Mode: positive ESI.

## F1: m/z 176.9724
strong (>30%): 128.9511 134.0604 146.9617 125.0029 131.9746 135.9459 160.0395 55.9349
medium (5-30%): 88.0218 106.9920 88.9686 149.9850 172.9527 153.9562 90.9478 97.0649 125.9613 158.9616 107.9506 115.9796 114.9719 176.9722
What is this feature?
Reads as inorganic or metal-containing ion. Estimated probability 0.80. Elutes at 41 s.

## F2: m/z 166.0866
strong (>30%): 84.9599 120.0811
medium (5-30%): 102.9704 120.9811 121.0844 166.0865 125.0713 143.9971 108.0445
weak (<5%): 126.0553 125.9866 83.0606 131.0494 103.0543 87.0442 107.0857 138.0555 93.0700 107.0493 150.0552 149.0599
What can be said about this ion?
The ion is C9H12NO2+. Some main peaks are unassigned, so the spectrum may be mixed. Elutes at 42 s.

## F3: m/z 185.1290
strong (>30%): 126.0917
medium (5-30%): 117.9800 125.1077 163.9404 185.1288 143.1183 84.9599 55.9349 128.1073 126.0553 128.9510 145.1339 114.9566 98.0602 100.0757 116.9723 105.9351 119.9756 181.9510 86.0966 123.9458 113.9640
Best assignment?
Likely formula C9H16N2O2 ([M+H]+, ion C9H17N2O2+). Estimated probability 0.80. Elutes at 42 s.
Candidates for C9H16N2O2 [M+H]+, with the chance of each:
  N-[3-(2-oxopyrrolidin-1-yl)propyl]acetamide, CC(=O)NCCCN1CCCC1=O 30%
  N-(4-acetamidobutyl)prop-2-enamide, C=CC(=O)NCCCCNC(C)=O (in silico) 7%
  other 63%
Peaks:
  86.0966 C5H12N+ loss of C4H5NO2
  98.0602 C5H8NO+ loss of C4H9NO
  100.0757 C5H10NO+ loss of C4H7NO
  125.1077 C7H13N2+ loss of C2H4O2
  126.0553 C6H8NO2+ loss of C3H9N
  126.0917 C7H12NO+ loss of C2H5NO
  128.1073 C7H14NO+ loss of C2H3NO
  143.1183 C7H15N2O+ loss of C2H2O
  185.1288 precursor

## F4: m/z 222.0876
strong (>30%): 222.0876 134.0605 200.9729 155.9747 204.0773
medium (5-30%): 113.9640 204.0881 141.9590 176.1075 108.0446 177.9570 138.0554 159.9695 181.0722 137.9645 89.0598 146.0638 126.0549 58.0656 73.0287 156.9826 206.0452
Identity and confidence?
Ion formula probably C10H12N3O3+. Elutes at 43 s.

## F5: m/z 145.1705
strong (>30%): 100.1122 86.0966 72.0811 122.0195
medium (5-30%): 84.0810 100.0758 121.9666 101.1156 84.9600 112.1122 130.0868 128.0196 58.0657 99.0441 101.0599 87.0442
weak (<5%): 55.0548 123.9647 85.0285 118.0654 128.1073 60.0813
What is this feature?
Likely formula C8H20N2 ([M+H]+, ion C8H21N2+). Likely class: Organonitrogen compounds. Estimated probability 0.89. Elutes at 44 s.
Peaks:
  55.0548 C4H7+ loss of C4H14N2
  58.0657 C3H8N+ loss of C5H13N
  72.0811 C4H10N+ loss of C4H11N
  86.0966 C5H12N+ loss of C3H9N
  100.1122 C6H14N+ loss of C2H7N

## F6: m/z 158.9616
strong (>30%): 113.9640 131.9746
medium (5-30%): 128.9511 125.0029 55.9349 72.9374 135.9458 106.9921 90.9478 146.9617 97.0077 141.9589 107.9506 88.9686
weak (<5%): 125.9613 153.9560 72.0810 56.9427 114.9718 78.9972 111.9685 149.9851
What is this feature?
Reads as inorganic or metal-containing ion. Estimated probability 0.80. Elutes at 45 s.

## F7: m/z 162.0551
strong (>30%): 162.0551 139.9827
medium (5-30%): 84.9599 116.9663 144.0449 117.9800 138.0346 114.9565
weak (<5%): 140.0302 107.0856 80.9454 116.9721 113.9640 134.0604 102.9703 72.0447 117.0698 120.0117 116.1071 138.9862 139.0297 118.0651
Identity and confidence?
Likely magnesium adduct ion: MgC3H12N3OS+. Estimated probability 0.56. Elutes at 45 s.

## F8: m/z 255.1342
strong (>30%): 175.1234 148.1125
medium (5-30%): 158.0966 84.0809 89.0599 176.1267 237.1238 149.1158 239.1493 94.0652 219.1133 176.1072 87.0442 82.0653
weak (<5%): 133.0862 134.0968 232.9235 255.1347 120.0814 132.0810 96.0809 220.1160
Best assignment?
[M+H]+ of C12H18N2O4; best candidate, uncertain: pyrraline, NC(CCCCn1c(C=O)ccc1CO)C(=O)O. Likely class: Carboxylic acids and derivatives. Estimated probability 0.69. Elutes at 45 s.
Candidates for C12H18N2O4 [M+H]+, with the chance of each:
  pyrraline, NC(CCCCn1c(C=O)ccc1CO)C(=O)O 69%
  NC(CCCCc1cc(CO)[nH]c1C=O)C(=O)O 4%
  other 27%
Peaks:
  82.0653 C5H8N+
  84.0809 C5H10N+
  87.0442 C4H7O2+
  89.0599 C4H9O2+
  94.0652 C6H8N+
  148.1125 C10H14N+
  158.0966 C11H12N+ loss of CH7NO4
  175.1234 C11H15N2+ loss of CH4O4
  176.1072 C11H14NO+ loss of CH5NO3
  219.1133 C12H15N2O2+ loss of 2 H2O
  237.1238 C12H17N2O3+ loss of H2O
  255.1347 precursor

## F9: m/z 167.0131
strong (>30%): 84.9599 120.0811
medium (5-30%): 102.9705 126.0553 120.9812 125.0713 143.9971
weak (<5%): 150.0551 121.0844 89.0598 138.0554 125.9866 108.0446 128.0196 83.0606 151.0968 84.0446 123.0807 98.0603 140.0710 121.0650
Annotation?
Likely calcium adduct ion: CaC5H7N2O2+. Estimated probability 0.86. Elutes at 45 s.

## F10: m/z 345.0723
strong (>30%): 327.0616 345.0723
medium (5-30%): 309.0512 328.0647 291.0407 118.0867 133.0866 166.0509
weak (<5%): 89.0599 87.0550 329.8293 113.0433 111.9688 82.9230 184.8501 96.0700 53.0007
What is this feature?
Ion formula probably C16H13N2O7+. Estimated probability 0.60. Elutes at 47 s.
Peaks:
  166.0509 C8H8NO3+
  309.0512 C16H9N2O5+ loss of 2 H2O
  327.0616 C16H11N2O6+ loss of H2O
  345.0723 precursor

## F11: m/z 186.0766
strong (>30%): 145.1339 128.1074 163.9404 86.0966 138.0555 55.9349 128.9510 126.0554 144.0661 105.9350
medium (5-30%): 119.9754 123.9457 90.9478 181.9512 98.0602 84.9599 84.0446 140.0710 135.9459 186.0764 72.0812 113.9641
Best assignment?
The ion is C8H12NO4+. This scan alone may not settle the call. Some main peaks are unassigned, so the spectrum may be mixed. Elutes at 47 s.

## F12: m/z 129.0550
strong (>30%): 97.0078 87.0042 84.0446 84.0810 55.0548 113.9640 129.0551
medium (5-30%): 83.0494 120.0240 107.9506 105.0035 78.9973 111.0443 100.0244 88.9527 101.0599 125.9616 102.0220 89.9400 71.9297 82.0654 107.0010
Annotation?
Precursor loses H2O to 111.0443, CO to 101.0599, CH2O2 to 83.0494, C2H2O3 to 55.0548. Small ions: 111.0443 C6H7O2+, 101.0599 C5H9O2+, 84.0446 C4H6NO+, 83.0494 C5H7O+, 55.0548 C4H7+. Possible markers: 84.0446 (glutamate or glutamine fragment). Formula: undetermined. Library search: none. Elutes at 49 s.

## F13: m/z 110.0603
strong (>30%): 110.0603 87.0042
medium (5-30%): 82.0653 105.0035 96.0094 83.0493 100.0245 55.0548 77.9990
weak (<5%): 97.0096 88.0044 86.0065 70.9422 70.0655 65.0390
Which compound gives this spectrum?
Ion formula probably C6H8NO+. This scan alone may not settle the call. Elutes at 51 s.

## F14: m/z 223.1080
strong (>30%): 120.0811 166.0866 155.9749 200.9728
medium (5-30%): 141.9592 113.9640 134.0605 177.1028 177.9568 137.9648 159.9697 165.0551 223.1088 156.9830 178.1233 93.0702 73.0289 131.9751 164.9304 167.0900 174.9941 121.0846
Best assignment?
[M+H]+ of C11H14N2O3; probably Glycyl-phenylalanine, NCC(=O)NC(Cc1ccccc1)C(=O)O or a near isomer. Likely class: Carboxylic acids and derivatives. Estimated probability 0.86. Elutes at 54 s.
Candidates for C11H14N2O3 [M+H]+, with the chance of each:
  Glycyl-phenylalanine, NCC(=O)NC(Cc1ccccc1)C(=O)O 86%
  other 14%
Peaks:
  73.0289 C3H5O2+
  93.0702 C7H9+
  120.0811 C8H10N+
  134.0605 C8H8NO+ loss of C3H7NO2
  165.0551 C9H9O3+ loss of C2H6N2
  166.0866 C9H12NO2+ loss of C2H3NO
  177.1028 C10H13N2O+ loss of CH2O2
  223.1088 precursor

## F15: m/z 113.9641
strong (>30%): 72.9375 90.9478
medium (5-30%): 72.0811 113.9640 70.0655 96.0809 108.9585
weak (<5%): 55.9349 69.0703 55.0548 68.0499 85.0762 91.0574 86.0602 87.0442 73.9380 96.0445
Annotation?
Likely iron adduct ion: FeC2H4NO+. Estimated probability 0.97. Elutes at 55 s.

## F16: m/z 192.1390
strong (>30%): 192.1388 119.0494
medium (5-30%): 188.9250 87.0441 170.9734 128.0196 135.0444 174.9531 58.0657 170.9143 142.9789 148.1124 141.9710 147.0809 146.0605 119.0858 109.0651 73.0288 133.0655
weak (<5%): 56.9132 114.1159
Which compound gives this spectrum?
Tentatively DEET, CCN(CC)C(=O)c1cccc(C)c1 or a related isomer (C12H17NO, [M+H]+). Elutes at 55 s.

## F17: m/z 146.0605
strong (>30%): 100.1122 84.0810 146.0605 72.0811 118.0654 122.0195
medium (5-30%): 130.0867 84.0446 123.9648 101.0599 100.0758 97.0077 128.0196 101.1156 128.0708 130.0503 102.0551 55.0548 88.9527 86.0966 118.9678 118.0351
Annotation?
The ion is C9H8NO+. This scan alone may not settle the call. Some main peaks are unassigned, so the spectrum may be mixed. Elutes at 58 s.

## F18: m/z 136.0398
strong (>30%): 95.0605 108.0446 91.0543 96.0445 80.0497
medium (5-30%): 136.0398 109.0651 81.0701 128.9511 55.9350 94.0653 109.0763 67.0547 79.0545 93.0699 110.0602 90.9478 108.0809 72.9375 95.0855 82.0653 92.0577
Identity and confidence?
Ion formula probably C7H6NO2+. Elutes at 60 s.

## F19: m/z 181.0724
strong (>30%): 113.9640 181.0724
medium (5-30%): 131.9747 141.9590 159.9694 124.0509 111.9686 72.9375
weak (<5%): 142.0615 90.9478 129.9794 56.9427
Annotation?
The ion is C7H9N4O2+. Some main peaks are unassigned, so the spectrum may be mixed. Elutes at 60 s.

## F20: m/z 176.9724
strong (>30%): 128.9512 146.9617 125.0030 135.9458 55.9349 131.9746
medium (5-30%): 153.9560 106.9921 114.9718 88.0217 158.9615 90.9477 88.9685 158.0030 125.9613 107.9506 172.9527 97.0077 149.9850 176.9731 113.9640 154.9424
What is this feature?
Reads as inorganic or metal-containing ion. Estimated probability 0.80. Elutes at 62 s.

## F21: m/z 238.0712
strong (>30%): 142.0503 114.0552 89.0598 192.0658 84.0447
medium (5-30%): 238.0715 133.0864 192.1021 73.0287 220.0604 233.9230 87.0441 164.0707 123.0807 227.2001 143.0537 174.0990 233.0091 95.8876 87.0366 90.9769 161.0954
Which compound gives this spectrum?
[M+H]+ of C11H11NO5; best candidate, uncertain: O=C(CN1C(=O)CCC1C(=O)O)c1ccco1. Likely class: Carboxylic acids and derivatives. Estimated probability 0.64. Elutes at 63 s.
Candidates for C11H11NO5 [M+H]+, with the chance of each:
  O=C(CN1C(=O)CCC1C(=O)O)c1ccco1 64%
  other 36%
Peaks:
  73.0287 C3H5O2+
  84.0447 C4H6NO+
  87.0441 C4H7O2+
  114.0552 C5H8NO2+
  123.0807 C8H11O+
  142.0503 C6H8NO3+ loss of C5H4O2
  164.0707 C9H10NO2+ loss of C2H2O3
  192.0658 C10H10NO3+ loss of CH2O2
  220.0604 C11H10NO4+ loss of H2O
  238.0715 precursor

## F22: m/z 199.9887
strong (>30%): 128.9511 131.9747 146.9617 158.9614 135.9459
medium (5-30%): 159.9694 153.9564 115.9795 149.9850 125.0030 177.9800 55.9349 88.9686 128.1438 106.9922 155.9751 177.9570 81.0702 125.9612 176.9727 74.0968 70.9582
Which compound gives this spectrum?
Reads as inorganic or metal-containing ion. Estimated probability 0.80. Elutes at 65 s.

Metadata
Sample origin: Homo sapiens
Mass spectrometer: Q Exactive
Study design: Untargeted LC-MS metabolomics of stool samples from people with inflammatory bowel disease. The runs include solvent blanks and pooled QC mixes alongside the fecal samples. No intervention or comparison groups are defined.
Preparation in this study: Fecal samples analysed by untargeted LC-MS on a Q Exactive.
Material: feces
Clinical group: inflammatory bowel disease
Dataset: IBD Stool Samples Metabolomics
